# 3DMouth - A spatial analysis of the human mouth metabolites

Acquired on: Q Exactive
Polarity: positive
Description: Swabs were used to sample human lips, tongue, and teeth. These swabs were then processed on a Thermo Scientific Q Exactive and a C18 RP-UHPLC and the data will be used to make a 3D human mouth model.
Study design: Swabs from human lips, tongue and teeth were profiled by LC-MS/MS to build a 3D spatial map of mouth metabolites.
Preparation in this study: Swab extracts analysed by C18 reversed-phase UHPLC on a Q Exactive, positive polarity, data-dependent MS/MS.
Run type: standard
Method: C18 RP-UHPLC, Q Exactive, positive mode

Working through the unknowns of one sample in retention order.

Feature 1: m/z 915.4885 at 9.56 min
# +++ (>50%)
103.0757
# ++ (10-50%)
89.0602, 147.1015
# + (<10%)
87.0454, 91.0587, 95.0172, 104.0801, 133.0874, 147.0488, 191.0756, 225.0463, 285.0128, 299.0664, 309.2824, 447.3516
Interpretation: Low-mass fragments fit 89.0602 C4H9O2+, 87.0454 C4H7O2+.

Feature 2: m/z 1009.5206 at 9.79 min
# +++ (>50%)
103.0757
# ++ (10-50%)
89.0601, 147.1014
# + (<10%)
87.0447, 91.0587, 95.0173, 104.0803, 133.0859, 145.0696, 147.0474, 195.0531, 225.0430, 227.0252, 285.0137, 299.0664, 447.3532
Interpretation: Low-mass fragments fit 89.0601 C4H9O2+, 87.0447 C4H7O2+.

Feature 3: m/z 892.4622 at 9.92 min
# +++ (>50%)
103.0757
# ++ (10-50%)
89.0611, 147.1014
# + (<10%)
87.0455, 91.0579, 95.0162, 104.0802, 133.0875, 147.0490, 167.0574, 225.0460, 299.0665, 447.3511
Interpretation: Low-mass fragments fit 89.0611 C4H9O2+, 87.0455 C4H7O2+.
